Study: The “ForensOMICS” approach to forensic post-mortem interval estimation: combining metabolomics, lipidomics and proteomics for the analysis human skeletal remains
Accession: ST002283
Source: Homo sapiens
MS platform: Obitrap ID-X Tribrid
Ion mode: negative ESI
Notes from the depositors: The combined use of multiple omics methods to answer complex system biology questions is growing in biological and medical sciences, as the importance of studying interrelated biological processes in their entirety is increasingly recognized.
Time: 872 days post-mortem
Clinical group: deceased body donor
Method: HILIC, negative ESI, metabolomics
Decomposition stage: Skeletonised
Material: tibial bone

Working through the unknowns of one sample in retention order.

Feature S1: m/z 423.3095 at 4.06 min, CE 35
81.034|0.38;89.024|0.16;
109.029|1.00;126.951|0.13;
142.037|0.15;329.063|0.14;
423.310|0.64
Tentative composition C25H43O5-. A better scan would help confirm this.

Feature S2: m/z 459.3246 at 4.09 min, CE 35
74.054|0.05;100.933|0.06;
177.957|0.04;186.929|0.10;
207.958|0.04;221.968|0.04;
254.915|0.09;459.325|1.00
Tentative composition C32H43O2-. Another ion of the same compound would help confirm this.

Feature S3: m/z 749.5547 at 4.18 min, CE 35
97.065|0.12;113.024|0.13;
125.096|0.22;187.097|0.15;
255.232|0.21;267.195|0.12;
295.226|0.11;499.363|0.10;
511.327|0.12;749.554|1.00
Assigned ions: 255.232 C16H31O2-, 187.097 C9H15O4-, 125.096 C8H13O-, 113.024 C5H5O3-. Tentative composition C44H77O9-.

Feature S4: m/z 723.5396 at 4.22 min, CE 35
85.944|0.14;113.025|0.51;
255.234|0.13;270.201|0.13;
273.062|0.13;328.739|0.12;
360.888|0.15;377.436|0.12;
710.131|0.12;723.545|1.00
Tentative composition C42H75O9-. A better scan would help confirm this.

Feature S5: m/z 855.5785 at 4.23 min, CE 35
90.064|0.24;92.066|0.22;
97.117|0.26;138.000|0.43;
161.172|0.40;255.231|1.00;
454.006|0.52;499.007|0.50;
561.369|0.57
Tentative composition C48H84ClO10-. Another ion of the same compound would help confirm this.

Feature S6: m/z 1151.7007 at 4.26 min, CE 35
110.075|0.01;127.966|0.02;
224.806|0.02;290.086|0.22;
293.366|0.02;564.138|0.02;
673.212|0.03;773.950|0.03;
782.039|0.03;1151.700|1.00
Tentative composition C57H103N2O21-.
Candidates for C57H104N2O21 [M-H]-, with the chance of each: 0.41 GM3 d18:1/16:0, CCCCCCCCCCCCCC=CC(O)C(COC1OC(CO)C(OC2OC(CO)C(O)C(OC3(C(=O)O)CC(O)C(NC(C)=O)C(C(O)C(O)CO)O3)C2O)C(O)C1O)NC(=O)CCCCCCCCCCCCCCC; 0.05 GM3 d20:1/14:0, CCCCCCCCCCCCCCCC=CC(O)C(COC1OC(CO)C(OC2OC(CO)C(O)C(OC3(C(=O)O)CC(O)C(NC(C)=O)C(C(O)C(O)CO)O3)C2O)C(O)C1O)NC(=O)CCCCCCCCCCCCC; 0.54 other

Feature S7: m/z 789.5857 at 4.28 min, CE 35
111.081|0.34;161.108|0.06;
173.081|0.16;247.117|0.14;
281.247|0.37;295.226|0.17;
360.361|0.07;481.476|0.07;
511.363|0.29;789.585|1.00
Ion C47H81O9-, likely [M-H]- of C47H82O9; structure open.

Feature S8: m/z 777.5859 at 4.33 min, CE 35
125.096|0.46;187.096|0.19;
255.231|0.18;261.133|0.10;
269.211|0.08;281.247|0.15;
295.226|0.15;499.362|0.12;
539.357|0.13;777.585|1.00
Tentative composition C46H81O9-.

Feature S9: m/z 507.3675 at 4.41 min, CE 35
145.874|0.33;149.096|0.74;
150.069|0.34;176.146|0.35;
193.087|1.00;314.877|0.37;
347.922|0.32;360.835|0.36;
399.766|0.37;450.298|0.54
Ion C30H51O6-, likely [M-H]- of C30H52O6; structure open. A better scan would help confirm this.

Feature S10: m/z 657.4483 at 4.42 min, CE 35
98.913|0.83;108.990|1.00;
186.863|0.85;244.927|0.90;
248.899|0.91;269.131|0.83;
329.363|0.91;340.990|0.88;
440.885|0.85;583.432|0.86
Tentative composition C37H66ClO7-. Another ion of the same compound would help confirm this. Some main peaks are unassigned, so the spectrum may be mixed.

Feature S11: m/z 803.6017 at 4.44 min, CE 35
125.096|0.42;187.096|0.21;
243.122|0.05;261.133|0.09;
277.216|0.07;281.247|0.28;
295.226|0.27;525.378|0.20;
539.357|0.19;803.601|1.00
Peaks explained: 295.226 C18H31O3-, 281.247 C18H33O2-, 187.096 C9H15O4-, 125.096 C8H13O-. Tentative composition C48H83O9-.

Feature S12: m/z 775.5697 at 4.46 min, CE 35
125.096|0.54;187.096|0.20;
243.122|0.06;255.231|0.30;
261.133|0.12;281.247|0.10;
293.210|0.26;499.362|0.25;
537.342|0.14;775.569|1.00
Ion C46H79O9-, likely [M-H]- of C46H80O9; structure open.

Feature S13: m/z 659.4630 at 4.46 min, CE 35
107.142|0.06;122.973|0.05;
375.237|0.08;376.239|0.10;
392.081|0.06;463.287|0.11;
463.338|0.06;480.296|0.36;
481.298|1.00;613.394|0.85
Tentative composition C36H68O8P-. Another ion of the same compound would help confirm this. Some main peaks are unassigned, so the spectrum may be mixed. The spectrum may be mixed.

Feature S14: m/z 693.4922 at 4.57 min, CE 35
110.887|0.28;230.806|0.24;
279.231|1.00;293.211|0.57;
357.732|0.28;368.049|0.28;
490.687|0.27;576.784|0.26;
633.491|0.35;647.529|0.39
Tentative composition C38H68F3O7-. Another ion of the same compound would help confirm this.

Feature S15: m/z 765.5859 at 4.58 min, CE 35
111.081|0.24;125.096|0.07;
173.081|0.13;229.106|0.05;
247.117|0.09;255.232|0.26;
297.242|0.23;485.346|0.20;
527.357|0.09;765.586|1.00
Peaks explained: 485.346 C27H49O7-, 297.242 C18H33O3-, 255.232 C16H31O2-, 247.117 C11H19O6-, 173.081 C8H13O4-, 111.081 C7H11O-. Ion C45H81O9-, likely [M-H]- of C45H82O9; structure open.

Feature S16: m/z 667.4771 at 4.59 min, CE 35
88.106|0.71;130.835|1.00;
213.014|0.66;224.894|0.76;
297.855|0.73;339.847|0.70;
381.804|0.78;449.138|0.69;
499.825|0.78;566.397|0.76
Tentative composition C38H67O9-. Another ion of the same compound would help confirm this. Some main peaks are unassigned, so the spectrum may be mixed.

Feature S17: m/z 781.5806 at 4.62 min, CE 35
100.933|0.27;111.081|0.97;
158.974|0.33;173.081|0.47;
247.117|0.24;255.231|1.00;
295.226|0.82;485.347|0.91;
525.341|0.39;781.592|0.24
Fragment formulas: 525.341 C29H49O8-, 485.347 C27H49O7-, 295.226 C18H31O3-, 255.231 C16H31O2-, 173.081 C8H13O4-, 111.081 C7H11O-. Tentative composition C45H81O10-.

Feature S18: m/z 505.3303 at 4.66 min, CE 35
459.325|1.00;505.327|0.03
Losses from the precursor: CH2O2 to 459.325. Ion formula C33H45O4-; adduct and structure open. A better scan would help confirm this.

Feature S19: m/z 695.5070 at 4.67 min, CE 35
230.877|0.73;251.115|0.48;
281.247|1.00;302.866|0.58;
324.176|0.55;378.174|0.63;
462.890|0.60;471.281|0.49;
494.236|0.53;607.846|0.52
Ion formula C38H70F3O7-; adduct and structure open. Another ion of the same compound would help confirm this. Some main peaks are unassigned, so the spectrum may be mixed.

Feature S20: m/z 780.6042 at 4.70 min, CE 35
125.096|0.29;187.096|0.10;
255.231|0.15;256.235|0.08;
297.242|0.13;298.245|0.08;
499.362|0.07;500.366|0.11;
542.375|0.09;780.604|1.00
Ion C46H83O9-, likely [M-H]- of C46H84O9; structure open. What was isolated is the M+1 isotope of that ion.

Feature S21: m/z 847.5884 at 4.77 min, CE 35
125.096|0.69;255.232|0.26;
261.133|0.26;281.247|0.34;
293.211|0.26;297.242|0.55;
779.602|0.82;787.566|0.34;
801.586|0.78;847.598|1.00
Losses from the precursor: CH2O2 to 801.586, C2H4O2 to 787.566.

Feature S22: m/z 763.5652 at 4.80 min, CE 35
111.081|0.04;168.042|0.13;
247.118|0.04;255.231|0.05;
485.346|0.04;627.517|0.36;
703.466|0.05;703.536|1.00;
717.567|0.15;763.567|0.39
Tentatively the lipid SM 34:1;O3 (C39H79N2O7P, [M+HCOO]-). A better scan would help confirm this.

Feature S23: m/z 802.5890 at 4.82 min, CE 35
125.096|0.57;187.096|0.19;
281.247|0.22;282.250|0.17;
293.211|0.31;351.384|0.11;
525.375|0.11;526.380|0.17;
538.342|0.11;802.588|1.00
Tentative composition C48H81O9-.

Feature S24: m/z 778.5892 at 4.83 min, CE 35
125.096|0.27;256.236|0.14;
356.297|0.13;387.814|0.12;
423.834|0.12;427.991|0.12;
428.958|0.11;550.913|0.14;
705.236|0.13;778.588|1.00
Tentative composition C46H81O9-. What was isolated is the M+1 isotope of that ion.

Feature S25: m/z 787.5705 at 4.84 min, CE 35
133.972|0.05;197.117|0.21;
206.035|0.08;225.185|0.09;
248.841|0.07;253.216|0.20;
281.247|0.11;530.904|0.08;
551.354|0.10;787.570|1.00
Ion C45H80NaO9-, likely [M+Na-2H]- of C45H82O9; structure open. Another ion of the same compound would help confirm this.

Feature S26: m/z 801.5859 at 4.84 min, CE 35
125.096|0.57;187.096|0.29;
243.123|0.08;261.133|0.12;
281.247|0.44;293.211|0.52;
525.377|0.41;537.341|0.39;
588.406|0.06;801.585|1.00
Tentative composition C48H81O9-.

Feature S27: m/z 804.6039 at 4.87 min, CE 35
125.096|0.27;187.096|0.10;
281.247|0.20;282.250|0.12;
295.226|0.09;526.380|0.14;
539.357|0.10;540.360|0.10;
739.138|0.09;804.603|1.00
Ion formula C48H83O9-; adduct and structure open. What was isolated is the M+1 isotope of that ion.

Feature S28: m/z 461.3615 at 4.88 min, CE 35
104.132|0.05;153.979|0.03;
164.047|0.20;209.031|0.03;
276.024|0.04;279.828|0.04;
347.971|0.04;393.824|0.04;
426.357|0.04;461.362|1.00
Tentative composition C29H49O4-. A better scan would help confirm this.

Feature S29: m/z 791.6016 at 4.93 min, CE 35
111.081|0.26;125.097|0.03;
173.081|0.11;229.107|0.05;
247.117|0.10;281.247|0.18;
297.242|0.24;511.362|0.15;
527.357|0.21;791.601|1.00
Tentative composition C47H83O9-.

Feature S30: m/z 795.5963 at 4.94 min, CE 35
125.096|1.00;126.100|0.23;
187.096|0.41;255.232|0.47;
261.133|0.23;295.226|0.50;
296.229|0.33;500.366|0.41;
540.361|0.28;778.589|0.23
Ion C46H83O10-, likely [M-H]- of C46H84O10; structure open.

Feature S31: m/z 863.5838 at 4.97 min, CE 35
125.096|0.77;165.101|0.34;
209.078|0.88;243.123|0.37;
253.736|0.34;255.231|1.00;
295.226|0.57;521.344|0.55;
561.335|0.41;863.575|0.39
Tentative composition C47H84NaO12-. Another ion of the same compound would help confirm this.

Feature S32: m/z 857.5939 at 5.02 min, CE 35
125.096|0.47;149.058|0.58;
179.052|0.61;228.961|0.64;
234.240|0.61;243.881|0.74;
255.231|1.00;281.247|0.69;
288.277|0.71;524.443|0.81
Tentative composition C48H86ClO10-. Another ion of the same compound would help confirm this.

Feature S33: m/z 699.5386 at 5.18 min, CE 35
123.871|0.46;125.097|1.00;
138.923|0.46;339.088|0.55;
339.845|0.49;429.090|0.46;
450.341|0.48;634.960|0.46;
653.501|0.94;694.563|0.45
Tentative composition C39H76N2O6P-. Another ion of the same compound would help confirm this.

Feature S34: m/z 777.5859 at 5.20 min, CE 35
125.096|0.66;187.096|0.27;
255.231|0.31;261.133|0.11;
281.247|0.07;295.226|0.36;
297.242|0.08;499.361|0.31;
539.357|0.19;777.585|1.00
Assigned ions: 295.226 C18H31O3-, 255.231 C16H31O2-, 125.096 C8H13O-. Tentative composition C46H81O9-.
